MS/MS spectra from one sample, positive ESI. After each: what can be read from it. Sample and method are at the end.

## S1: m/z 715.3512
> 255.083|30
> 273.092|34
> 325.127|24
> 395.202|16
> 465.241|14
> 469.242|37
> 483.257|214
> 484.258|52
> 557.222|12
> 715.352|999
Tentative formulas, best first: C35H55O15+ (score 0.30, explains 94%). RT 7.3 min.

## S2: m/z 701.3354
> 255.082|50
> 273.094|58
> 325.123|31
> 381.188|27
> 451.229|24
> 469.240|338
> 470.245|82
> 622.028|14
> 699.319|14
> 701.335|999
Tentative formulas, best first: C34H53O15+ (score 0.25, explains 91%). RT 7.0 min.

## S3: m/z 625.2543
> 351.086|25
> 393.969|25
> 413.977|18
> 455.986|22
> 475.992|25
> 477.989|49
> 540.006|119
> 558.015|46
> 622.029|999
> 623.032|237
Tentative composition C36H37N2O8+. Much of the strong signal is not assigned to this ion. RT 5.4 min.

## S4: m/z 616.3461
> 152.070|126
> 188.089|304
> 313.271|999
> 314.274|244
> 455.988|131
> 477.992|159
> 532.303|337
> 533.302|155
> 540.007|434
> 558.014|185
C27H55NO12P+; most likely C27H54NO12P as [M+H]+. No structure assigned. RT 6.8 min.
Possible structures for C27H54NO12P [M+H]+ (probability): CCCCCCCCCCCCCCCC(=O)OCC(O)COP(=O)(O)OCCNCC1(O)OCC(O)C(O)C1O: 0.41; CCCCCCCCCCCCCCCC(=O)OC(CO)COP(=O)(O)OCCNCC1(O)OCC(O)C(O)C1O: 0.13; none of these: 0.46
Peak formulas, by exact mass: 533.302: C23H50O11P+ (C4H5NO lost); 313.271: C19H37O3+; 188.089: C8H14NO4+; 152.070: C8H10NO2+

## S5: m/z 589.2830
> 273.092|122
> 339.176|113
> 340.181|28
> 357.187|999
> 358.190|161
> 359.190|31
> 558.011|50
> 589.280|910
Tentative composition C30H47NaO8P+. Another ion of the same compound would help confirm this. RT 5.8 min.

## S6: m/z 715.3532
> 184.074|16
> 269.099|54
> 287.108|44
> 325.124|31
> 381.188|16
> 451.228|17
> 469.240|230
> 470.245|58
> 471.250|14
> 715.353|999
Not annotated. RT 7.2 min.

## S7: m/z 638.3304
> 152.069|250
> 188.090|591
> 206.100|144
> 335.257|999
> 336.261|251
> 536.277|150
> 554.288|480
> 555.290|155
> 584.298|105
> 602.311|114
Tentatively Hexosyl LPE 18:3, CCC=CCC=CCC=CCCCCCCCC(=O)OC(CO)COP(=O)(O)OCCNC1OC(CO)C(O)C(O)C1O or a related isomer (C29H52NO12P, [M+H]+). RT 6.3 min.
Possible structures for C29H52NO12P [M+H]+ (probability): Hexosyl LPE 18:3, CCC=CCC=CCC=CCCCCCCCC(=O)OC(CO)COP(=O)(O)OCCNC1OC(CO)C(O)C(O)C1O: 0.19; CCC=CCC=CCC=CCCCCCCCC(=O)OCC(O)COP(=O)(O)OCCNCC1(O)OCC(O)C(O)C1O (in silico): 0.07; CCC=CCC=CCC=CCCCCCCCC(=O)OC(CO)COP(=O)(O)OCCNCC1(O)OCC(O)C(O)C1O (in silico): 0.04; none of these: 0.70
Peak formulas, by exact mass: 335.257: C21H35O3+; 206.100: C8H16NO5+; 188.090: C8H14NO4+; 152.069: C8H10NO2+

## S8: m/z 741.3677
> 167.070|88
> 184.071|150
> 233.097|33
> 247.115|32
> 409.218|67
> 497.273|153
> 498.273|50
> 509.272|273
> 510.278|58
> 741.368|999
Tentative formulas, best first: C37H57O15+ (score 0.27, explains 90%). RT 7.8 min.

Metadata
Source given for the study: food metagenome
MS platform: maXis
Material: raw organic golden berries
Method: dilution 1x
Dataset: GFOP - subsets - Qemistree
MassIVE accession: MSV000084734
